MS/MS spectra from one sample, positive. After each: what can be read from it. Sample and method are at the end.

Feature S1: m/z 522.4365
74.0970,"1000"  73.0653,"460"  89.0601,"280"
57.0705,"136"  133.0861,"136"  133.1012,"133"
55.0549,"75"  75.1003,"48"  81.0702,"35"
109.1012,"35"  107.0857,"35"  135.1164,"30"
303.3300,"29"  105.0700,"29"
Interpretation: Best ion formula, uncertain: C28H60NO7+. The call may need more than this one scan. It comes off at 588 s.
Peak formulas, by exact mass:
  133.1012: C10H13+
  73.0653: C4H9O+
  57.0705: C4H9+
  55.0549: C4H7+

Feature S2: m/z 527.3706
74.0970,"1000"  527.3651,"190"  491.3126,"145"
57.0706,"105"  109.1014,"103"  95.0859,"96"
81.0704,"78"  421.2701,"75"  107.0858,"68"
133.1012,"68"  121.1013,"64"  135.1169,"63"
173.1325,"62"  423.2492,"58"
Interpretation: By mass alone: 173.1325 C13H17+, 135.1169 C10H15+, 133.1012 C10H13+, 121.1013 C9H13+, 109.1014 C8H13+, 107.0858 C8H11+, 95.0859 C7H11+, 81.0704 C6H9+. No confident formula. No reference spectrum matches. It comes off at 600 s.

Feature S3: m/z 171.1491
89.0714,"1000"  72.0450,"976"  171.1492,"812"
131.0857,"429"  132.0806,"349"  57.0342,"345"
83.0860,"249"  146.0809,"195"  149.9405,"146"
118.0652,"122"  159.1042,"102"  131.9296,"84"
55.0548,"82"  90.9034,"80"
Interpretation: Ion C9H19N2O+, likely [M+H]+ of C9H18N2O; structure open. It comes off at 587 s.
Peak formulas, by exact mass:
  171.1492: C9H19N2O+ precursor
  89.0714: C3H9N2O+ loss of C6H10
  83.0860: C6H11+ loss of C3H8N2O
  72.0450: C3H6NO+ loss of C6H13N
  57.0342: C3H5O+ loss of C6H14N2
  55.0548: C4H7+ loss of C5H12N2O
Structure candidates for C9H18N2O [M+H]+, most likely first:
  3-Cyclohexyl-1,1-dimethylurea, CN(C)C(=O)NC1CCCCC1 0.15
  none of these 0.85

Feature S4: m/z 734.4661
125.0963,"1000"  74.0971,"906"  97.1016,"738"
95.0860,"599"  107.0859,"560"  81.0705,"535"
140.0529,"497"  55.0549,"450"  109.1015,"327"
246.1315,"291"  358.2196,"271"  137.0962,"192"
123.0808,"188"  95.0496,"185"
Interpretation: By mass alone: 137.0962 C9H13O+, 125.0963 C8H13O+, 123.0808 C8H11O+, 109.1015 C8H13+, 107.0859 C8H11+, 97.1016 C7H13+, 95.0860 C7H11+, 95.0496 C6H7O+. No confident formula. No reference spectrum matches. It comes off at 590 s.

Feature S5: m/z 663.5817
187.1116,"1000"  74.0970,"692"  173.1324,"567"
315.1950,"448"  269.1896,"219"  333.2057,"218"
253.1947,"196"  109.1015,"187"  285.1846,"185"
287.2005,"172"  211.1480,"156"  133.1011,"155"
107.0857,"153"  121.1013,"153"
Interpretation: By mass alone: 173.1324 C13H17+, 133.1011 C10H13+, 121.1013 C9H13+, 109.1015 C8H13+, 107.0857 C8H11+. No confident formula. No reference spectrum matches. It comes off at 603 s.

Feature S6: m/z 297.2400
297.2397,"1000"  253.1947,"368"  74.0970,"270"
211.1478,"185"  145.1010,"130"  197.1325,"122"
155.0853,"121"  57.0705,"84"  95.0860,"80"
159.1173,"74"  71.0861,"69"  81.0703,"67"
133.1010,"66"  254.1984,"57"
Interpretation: The ion is C16H34NaO3+. This ion alone may not settle the call. It comes off at 585 s.

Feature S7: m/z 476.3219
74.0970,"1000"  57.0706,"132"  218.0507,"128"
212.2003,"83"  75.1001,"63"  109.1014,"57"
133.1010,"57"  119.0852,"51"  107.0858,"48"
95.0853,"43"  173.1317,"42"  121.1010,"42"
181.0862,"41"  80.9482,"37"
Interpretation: By mass alone: 133.1010 C10H13+, 119.0852 C9H11+, 109.1014 C8H13+. No confident formula. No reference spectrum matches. It comes off at 589 s.

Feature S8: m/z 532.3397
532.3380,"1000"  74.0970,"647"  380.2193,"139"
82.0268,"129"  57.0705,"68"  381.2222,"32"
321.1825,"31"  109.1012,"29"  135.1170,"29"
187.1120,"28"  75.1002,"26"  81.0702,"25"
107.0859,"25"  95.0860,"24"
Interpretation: Best ion formula, uncertain: C32H47NNaO4+. This ion alone may not settle the call. It comes off at 596 s.
Peak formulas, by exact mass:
  532.3380: C32H47NNaO4+ precursor
  380.2193: C22H31NNaO3+ loss of C10H16O
  321.1825: C20H26NaO2+
  187.1120: C13H15O+
  135.1170: C10H15+
  109.1012: C8H13+
  82.0268: C2H5NNaO+
  74.0970: C4H12N+
  57.0705: C4H9+

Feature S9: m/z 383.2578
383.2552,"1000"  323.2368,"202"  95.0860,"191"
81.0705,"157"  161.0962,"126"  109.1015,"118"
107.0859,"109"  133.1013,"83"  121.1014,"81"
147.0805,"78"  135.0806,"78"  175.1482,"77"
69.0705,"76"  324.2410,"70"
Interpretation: Mass differences fit C2H4O2 to 323.2368. By mass alone: 135.0806 C9H11O+, 133.1013 C10H13+, 121.1014 C9H13+, 109.1015 C8H13+, 107.0859 C8H11+, 95.0860 C7H11+. No confident formula. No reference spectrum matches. It comes off at 600 s.

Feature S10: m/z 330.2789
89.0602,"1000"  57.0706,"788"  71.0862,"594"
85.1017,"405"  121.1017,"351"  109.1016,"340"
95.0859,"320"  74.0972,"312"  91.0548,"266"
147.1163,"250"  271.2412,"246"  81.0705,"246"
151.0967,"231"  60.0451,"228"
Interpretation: The ion is C22H36NO+. This scan alone may not settle the call. It comes off at 589 s.
Peak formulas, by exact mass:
  147.1163: C11H15+ loss of C11H21NO
  121.1017: C9H13+
  109.1016: C8H13+
  95.0859: C7H11+
  91.0548: C7H7+
  85.1017: C6H13+
  81.0705: C6H9+
  74.0972: C4H12N+
  71.0862: C5H11+
  60.0451: C2H6NO+
  57.0706: C4H9+

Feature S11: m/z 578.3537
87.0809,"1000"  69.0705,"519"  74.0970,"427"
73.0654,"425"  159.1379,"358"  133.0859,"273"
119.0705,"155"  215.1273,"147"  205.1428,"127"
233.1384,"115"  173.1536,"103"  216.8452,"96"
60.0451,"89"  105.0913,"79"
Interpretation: By mass alone: 173.1536 C10H21O2+, 159.1379 C9H19O2+, 133.0859 C6H13O3+, 119.0705 C5H11O3+, 105.0913 C5H13O2+, 87.0809 C5H11O+. Commonly read as 133.0859 (polyethylene glycol unit), though other structures fit. No confident formula. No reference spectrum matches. It comes off at 585 s.

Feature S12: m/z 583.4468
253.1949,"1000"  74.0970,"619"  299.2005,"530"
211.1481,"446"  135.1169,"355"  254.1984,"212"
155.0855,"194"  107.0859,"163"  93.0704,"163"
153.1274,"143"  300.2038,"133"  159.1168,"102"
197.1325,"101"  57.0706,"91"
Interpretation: Best ion formula, uncertain: C36H59N2O4+. This ion alone may not settle the call. It comes off at 595 s.
Peak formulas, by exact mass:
  299.2005: C20H27O2+
  253.1949: C19H25+
  211.1481: C16H19+
  197.1325: C15H17+
  159.1168: C12H15+
  155.0855: C12H11+
  153.1274: C10H17O+
  135.1169: C10H15+
  107.0859: C8H11+
  93.0704: C7H9+
  74.0970: C4H12N+
  57.0706: C4H9+

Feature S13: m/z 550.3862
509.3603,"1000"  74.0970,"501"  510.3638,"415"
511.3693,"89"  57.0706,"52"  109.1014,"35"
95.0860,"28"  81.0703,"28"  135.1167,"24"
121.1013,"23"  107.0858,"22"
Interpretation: Best ion formula, uncertain: C33H53NNaO4+. This ion alone may not settle the call. It comes off at 598 s.
Peak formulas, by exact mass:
  509.3603: C31H50NaO4+ loss of C2H3N
  74.0970: C4H12N+
  57.0706: C4H9+

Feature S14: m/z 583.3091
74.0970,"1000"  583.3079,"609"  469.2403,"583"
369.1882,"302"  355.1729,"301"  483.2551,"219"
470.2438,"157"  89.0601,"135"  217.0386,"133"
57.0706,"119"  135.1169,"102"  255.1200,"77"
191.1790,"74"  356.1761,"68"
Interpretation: By mass alone: 135.1169 C10H15+, 89.0601 C4H9O2+. No confident formula. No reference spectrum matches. It comes off at 586 s.

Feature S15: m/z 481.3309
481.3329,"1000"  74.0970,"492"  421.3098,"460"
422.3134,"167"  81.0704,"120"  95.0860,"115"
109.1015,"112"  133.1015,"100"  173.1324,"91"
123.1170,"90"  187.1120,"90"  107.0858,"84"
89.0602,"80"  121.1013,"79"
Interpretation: Best ion formula, uncertain: C31H45O4+. This ion alone may not settle the call. It comes off at 605 s.
Peak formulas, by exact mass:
  481.3329: C31H45O4+ precursor
  421.3098: C29H41O2+ loss of C2H4O2
  187.1120: C13H15O+
  173.1324: C13H17+
  133.1015: C10H13+
  123.1170: C9H15+
  121.1013: C9H13+
  109.1015: C8H13+
  107.0858: C8H11+
  95.0860: C7H11+
  81.0704: C6H9+

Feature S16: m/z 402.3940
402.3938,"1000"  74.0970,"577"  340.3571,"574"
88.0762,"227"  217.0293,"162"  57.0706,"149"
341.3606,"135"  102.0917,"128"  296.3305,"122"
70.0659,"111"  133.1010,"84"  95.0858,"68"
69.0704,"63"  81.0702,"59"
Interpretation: Best ion formula, uncertain: C24H52NO3+. It comes off at 587 s.
Peak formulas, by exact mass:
  402.3938: C24H52NO3+ precursor
  340.3571: C22H46NO+ loss of C2H6O2
  133.1010: C10H13+
  102.0917: C5H12NO+
  95.0858: C7H11+
  88.0762: C4H10NO+
  81.0702: C6H9+
  74.0970: C4H12N+
  70.0659: C4H8N+
  69.0704: C5H9+
  57.0706: C4H9+
Structure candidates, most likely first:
  18-hydroxytetracosanoic acid, CCCCCCC(O)CCCCCCCCCCCCCCCCC(=O)O as [M+NH4]+ 0.05
  2-[2-(2-hydroxyethoxy)ethyl-octadecylamino]ethanol, CCCCCCCCCCCCCCCCCCN(CCO)CCOCCO as [M+H]+ 0.04
  7-hydroxytetracosanoic acid, CCCCCCCCCCCCCCCCCC(O)CCCCCC(=O)O as [M+NH4]+ 0.03
  5-hydroxytetracosanoic acid, CCCCCCCCCCCCCCCCCCCC(O)CCCC(=O)O as [M+NH4]+ 0.03
  none of these 0.85

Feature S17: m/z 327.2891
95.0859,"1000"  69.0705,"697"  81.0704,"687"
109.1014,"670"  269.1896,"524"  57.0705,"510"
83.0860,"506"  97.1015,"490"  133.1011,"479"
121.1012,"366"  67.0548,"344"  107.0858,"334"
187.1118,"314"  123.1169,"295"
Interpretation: Ion C20H39O3+, likely [M+H]+ of C20H38O3; structure open. It comes off at 605 s.
Peak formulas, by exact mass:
  133.1011: C10H13+ loss of C10H26O3
  123.1169: C9H15+
  121.1012: C9H13+
  109.1014: C8H13+
  107.0858: C8H11+
  97.1015: C7H13+
  95.0859: C7H11+
  83.0860: C6H11+
  81.0704: C6H9+
  69.0705: C5H9+
  67.0548: C5H7+
  57.0705: C4H9+

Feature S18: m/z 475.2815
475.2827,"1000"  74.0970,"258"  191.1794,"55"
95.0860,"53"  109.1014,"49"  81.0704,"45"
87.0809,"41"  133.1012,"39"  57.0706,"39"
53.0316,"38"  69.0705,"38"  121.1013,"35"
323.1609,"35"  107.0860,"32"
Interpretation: By mass alone: 133.1012 C10H13+, 121.1013 C9H13+, 109.1014 C8H13+, 107.0860 C8H11+, 95.0860 C7H11+, 87.0809 C5H11O+, 81.0704 C6H9+. No confident formula. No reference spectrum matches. It comes off at 600 s.

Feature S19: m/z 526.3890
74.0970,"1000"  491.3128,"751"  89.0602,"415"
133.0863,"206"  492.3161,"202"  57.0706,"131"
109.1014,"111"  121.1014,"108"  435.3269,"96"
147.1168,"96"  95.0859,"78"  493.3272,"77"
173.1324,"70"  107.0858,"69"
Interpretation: Best ion formula, uncertain: C33H52NO4+. It comes off at 596 s.
Peak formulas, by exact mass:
  435.3269: C30H43O2+ loss of C3H9NO2
  173.1324: C13H17+
  147.1168: C11H15+
  121.1014: C9H13+
  109.1014: C8H13+
  107.0858: C8H11+
  95.0859: C7H11+
  57.0706: C4H9+

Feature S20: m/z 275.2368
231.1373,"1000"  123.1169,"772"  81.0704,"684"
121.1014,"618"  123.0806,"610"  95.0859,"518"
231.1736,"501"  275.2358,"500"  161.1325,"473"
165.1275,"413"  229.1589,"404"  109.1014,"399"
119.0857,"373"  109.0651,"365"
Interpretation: Ion C19H31O+, likely [M+H]+ of C19H30O; structure open. It comes off at 603 s.
Peak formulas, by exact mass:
  275.2358: C19H31O+ precursor
  165.1275: C11H17O+ loss of C8H14
  161.1325: C12H17+ loss of C7H14O
  123.1169: C9H15+ loss of C10H16O
  123.0806: C8H11O+ loss of C11H20
  121.1014: C9H13+ loss of C10H18O
  119.0857: C9H11+ loss of C10H20O
  109.1014: C8H13+ loss of C11H18O
  109.0651: C7H9O+ loss of C12H22
  95.0859: C7H11+ loss of C12H20O
  81.0704: C6H9+ loss of C13H22O
Structure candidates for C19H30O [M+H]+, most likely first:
  CC(C=CC1=C(C)CCCC1(C)C)=CC=CC(C)CO 0.08
  Androstenol, CC12C=CCC1C1CCC3CC(O)CCC3(C)C1CC2 0.06
  none of these 0.86

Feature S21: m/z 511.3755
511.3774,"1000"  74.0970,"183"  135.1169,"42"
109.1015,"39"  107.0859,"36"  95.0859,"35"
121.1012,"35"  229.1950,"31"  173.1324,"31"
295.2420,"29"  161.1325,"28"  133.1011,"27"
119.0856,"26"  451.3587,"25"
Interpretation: By mass alone: 173.1324 C13H17+, 161.1325 C12H17+, 135.1169 C10H15+, 133.1011 C10H13+, 121.1012 C9H13+, 119.0856 C9H11+, 109.1015 C8H13+, 107.0859 C8H11+, 95.0859 C7H11+. No confident formula. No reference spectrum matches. It comes off at 598 s.

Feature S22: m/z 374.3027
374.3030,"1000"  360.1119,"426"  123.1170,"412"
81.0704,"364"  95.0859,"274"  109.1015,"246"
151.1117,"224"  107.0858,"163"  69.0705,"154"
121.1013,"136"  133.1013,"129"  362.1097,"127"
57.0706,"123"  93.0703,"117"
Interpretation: The ion is C22H41NNaO2+. This ion alone may not settle the call. It comes off at 600 s.
Peak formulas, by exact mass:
  374.3030: C22H41NNaO2+ precursor
  151.1117: C10H15O+
  133.1013: C10H13+
  123.1170: C9H15+
  121.1013: C9H13+
  109.1015: C8H13+
  107.0858: C8H11+
  95.0859: C7H11+
  93.0703: C7H9+
  81.0704: C6H9+
  69.0705: C5H9+
  57.0706: C4H9+

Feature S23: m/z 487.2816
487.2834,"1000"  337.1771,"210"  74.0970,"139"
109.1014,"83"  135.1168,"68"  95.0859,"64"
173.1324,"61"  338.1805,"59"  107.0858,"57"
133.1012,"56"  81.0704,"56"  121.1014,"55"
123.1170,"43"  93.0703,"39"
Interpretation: By mass alone: 173.1324 C13H17+, 135.1168 C10H15+, 133.1012 C10H13+, 123.1170 C9H15+, 121.1014 C9H13+, 109.1014 C8H13+, 107.0858 C8H11+, 95.0859 C7H11+, 93.0703 C7H9+, 81.0704 C6H9+. No confident formula. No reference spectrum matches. It comes off at 600 s.

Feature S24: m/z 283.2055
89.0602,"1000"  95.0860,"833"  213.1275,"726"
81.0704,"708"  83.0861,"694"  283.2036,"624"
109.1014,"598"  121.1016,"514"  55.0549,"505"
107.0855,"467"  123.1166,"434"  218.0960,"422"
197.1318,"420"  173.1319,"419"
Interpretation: By mass alone: 123.1166 C9H15+, 121.1016 C9H13+, 109.1014 C8H13+, 107.0855 C8H11+, 95.0860 C7H11+, 81.0704 C6H9+. No confident formula. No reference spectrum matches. It comes off at 592 s.

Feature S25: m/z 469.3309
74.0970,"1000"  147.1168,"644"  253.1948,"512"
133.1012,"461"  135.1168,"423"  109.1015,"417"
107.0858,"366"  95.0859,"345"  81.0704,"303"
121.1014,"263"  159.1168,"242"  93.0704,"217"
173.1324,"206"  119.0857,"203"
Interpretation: The ion is C30H45O4+. It comes off at 602 s.
Peak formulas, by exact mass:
  253.1948: C19H25+
  173.1324: C13H17+
  159.1168: C12H15+
  147.1168: C11H15+
  135.1168: C10H15+
  133.1012: C10H13+
  121.1014: C9H13+
  119.0857: C9H11+
  109.1015: C8H13+
  107.0858: C8H11+
  95.0859: C7H11+
  93.0704: C7H9+
  81.0704: C6H9+

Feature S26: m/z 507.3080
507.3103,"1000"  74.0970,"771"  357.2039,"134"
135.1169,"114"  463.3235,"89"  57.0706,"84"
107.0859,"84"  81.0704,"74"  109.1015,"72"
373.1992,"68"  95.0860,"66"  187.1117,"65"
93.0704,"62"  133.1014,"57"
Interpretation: By mass alone: 135.1169 C10H15+, 133.1014 C10H13+, 109.1015 C8H13+, 107.0859 C8H11+, 95.0860 C7H11+, 93.0704 C7H9+, 81.0704 C6H9+. No confident formula. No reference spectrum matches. It comes off at 600 s.

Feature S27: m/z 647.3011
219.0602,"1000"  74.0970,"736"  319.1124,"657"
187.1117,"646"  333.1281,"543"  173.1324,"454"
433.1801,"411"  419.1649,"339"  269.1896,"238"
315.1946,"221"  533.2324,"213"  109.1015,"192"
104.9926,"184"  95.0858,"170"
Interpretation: By mass alone: 173.1324 C13H17+, 109.1015 C8H13+, 95.0858 C7H11+, 74.0970 C4H12N+. No confident formula. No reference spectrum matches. It comes off at 605 s.

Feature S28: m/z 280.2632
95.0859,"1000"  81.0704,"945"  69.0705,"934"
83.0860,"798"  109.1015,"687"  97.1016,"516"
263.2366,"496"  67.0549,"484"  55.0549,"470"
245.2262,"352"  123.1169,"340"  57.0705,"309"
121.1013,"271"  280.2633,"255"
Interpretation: Tentatively the lipid FA 18:2 amide (C18H33NO, [M+H]+). It comes off at 597 s.
Peak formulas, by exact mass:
  280.2633: C18H34NO+ precursor
  263.2366: C18H31O+ loss of NH3
  245.2262: C18H29+ loss of H2O + NH3
  123.1169: C9H15+ loss of C9H19NO
  121.1013: C9H13+ loss of C9H21NO
  109.1015: C8H13+ loss of C10H21NO
  97.1016: C7H13+ loss of C11H21NO
  95.0859: C7H11+ loss of C11H23NO
  83.0860: C6H11+ loss of C12H23NO
  81.0704: C6H9+ loss of C12H25NO
  69.0705: C5H9+
  67.0549: C5H7+
  57.0705: C4H9+
  55.0549: C4H7+

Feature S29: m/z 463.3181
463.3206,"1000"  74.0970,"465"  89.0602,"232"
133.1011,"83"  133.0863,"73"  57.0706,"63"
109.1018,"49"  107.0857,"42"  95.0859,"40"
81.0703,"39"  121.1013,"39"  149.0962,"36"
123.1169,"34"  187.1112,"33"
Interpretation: By mass alone: 149.0962 C10H13O+, 133.1011 C10H13+, 133.0863 C6H13O3+, 123.1169 C9H15+, 121.1013 C9H13+, 109.1018 C8H13+, 107.0857 C8H11+, 95.0859 C7H11+, 89.0602 C4H9O2+, 81.0703 C6H9+. Commonly read as 133.0863 (polyethylene glycol unit), 89.0602 (polyethylene glycol unit), though other structures fit. No confident formula. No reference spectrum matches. It comes off at 593 s.

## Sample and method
Source given for the study: environmental samples
Mass spectrometer: Q Exactive HF
Preparation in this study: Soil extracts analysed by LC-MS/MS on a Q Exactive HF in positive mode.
Setting: forest
Method: positive mode LC-MS/MS, Q Exactive HF
Material: forest soil
Study: Tuebingen Forest Soil Meta-Metabolome
